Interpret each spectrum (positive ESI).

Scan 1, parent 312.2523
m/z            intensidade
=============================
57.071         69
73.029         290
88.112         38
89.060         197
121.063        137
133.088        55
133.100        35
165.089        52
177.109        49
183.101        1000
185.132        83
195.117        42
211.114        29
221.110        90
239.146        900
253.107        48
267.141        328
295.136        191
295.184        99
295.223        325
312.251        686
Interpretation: Fragments with one fitting formula: 89.060 C4H9O2+, 73.029 C3H5O2+. RT = 288 s

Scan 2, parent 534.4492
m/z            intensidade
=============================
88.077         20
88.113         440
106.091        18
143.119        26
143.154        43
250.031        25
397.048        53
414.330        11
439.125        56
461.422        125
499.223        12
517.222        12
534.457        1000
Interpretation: Fragments with one fitting formula: 143.154 C8H19N2+, 88.113 C5H14N+. RT = 322 s

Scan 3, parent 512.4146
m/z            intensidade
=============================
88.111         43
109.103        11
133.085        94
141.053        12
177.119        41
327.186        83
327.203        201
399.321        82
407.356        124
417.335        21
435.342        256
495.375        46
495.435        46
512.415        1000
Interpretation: Ion formula probably C26H58NO8+. This scan alone may not settle the call. RT = 284 s

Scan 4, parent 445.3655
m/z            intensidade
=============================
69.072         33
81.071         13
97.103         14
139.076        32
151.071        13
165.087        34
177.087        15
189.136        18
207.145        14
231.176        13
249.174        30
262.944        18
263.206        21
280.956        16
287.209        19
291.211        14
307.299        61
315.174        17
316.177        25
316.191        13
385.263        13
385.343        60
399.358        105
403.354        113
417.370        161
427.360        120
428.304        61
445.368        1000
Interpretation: The ion is C29H49O3+. This scan alone may not settle the call. RT = 296 s

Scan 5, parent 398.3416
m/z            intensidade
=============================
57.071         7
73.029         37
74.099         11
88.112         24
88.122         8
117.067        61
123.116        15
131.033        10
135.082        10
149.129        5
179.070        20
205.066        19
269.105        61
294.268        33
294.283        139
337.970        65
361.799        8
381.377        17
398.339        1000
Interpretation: Fragments with one fitting formula: 123.116 C9H15+, 88.112 C5H14N+. RT = 308 s

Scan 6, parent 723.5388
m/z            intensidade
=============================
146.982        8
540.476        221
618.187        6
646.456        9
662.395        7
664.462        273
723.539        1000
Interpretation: Ion formula probably C39H77N2NaO6P+. This scan alone may not settle the call. RT = 320 s

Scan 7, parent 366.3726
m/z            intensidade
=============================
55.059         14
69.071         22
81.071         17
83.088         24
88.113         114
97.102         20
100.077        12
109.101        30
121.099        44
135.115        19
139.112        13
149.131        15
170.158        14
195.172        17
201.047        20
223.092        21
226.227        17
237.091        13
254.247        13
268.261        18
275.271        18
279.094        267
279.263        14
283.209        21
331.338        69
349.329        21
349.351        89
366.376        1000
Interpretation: Losses from the precursor: H2O + NH3 to 331.338. Fragments with one fitting formula: 109.101 C8H13+, 97.102 C7H13+. RT = 321 s

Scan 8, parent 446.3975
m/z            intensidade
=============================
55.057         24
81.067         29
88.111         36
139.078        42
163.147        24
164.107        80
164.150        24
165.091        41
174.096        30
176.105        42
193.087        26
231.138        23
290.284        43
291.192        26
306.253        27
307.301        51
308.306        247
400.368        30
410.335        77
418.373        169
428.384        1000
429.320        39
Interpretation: Ion formula probably C29H52NO2+. This scan alone may not settle the call. RT = 301 s

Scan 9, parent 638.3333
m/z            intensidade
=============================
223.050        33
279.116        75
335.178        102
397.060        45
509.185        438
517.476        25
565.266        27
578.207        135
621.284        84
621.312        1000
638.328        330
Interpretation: Assigned ions: 621.312 C33H51O7P2+, 509.185 C25H35O7P2+, 397.060 C17H19O7P2+. Ion formula probably C33H54NO7P2+. RT = 287 s.
Chance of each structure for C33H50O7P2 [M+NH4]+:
CC(C)(C)c1ccc(OP2OCC3(CO2)COP(=O)(Oc2ccc(C(C)(C)C)cc2C(C)(C)C)OC3)c(C(C)(C)C)c1: 0.39
other: 0.61

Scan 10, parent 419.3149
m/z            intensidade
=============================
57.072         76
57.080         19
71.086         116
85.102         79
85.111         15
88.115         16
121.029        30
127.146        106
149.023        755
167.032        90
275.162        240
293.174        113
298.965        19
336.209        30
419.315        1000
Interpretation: Likely formula C26H42O4 ([M+H]+, ion C26H43O4+). This scan alone may not settle the call. RT = 291 s.
Chance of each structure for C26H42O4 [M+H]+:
Diisononyl phthalate, CC(C)CCCCCCOC(=O)c1ccccc1C(=O)OCCCCCCC(C)C: 0.29
bis(2,6-dimethylheptan-2-yl) benzene-1,2-dicarboxylate, CC(C)CCCC(C)(C)OC(=O)c1ccccc1C(=O)OC(C)(C)CCCC(C)C: 0.03
other: 0.68

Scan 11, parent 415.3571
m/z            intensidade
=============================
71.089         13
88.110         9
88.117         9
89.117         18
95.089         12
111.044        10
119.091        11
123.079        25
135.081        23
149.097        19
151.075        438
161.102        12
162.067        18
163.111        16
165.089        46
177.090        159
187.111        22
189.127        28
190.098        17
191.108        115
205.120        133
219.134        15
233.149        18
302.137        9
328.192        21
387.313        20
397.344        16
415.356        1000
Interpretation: Ion formula probably C28H47O2+. This scan alone may not settle the call. RT = 301 s

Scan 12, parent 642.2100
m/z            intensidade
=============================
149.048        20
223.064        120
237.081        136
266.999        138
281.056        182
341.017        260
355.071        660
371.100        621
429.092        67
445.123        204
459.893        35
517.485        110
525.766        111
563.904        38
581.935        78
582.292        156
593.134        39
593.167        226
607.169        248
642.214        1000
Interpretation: Reads as siloxane background ion. RT = 314 s

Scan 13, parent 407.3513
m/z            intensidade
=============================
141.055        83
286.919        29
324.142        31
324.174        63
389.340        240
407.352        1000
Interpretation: Ion formula probably C26H47O3+. RT = 284 s

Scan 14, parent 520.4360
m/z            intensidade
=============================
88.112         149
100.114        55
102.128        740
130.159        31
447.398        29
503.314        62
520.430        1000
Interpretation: Fragments with one fitting formula: 102.128 C6H16N+, 88.112 C5H14N+. Tentative formulas, best first: C32H58NO4+ 0.23. RT = 286 s

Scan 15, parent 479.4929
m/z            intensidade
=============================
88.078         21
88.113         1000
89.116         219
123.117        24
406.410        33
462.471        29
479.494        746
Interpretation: Likely formula C31H62N2O ([M+H]+, ion C31H63N2O+). This scan alone may not settle the call. RT = 303 s.
Chance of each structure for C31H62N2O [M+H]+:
CCCCCCCCCCCCCCCCCCCCCC(=O)NC1CC(C)(C)NC(C)(C)C1 (in silico): 0.16
other: 0.84

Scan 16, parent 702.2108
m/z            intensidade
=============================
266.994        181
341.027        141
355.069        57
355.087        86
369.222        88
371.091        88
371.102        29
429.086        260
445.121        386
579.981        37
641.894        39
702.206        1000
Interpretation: Reads as siloxane background ion. This scan alone may not settle the call. RT = 290 s

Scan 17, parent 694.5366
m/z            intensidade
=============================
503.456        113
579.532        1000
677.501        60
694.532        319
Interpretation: The ion is C37H77NO8P+. RT = 289 s

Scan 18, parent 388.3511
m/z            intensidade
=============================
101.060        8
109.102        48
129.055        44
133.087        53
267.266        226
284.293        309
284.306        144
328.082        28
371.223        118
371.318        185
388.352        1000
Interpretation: Fragments with one fitting formula: 129.055 C6H9O3+, 109.102 C8H13+. RT = 324 s

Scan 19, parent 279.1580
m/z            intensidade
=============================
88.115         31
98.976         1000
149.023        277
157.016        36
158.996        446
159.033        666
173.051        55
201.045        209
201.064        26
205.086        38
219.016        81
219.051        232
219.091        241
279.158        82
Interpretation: Reads as calcium adduct ion (CaC10H27N2O4+). RT = 283 s

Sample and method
Method: QTOF positive mode
Run type: pooled QC
Study: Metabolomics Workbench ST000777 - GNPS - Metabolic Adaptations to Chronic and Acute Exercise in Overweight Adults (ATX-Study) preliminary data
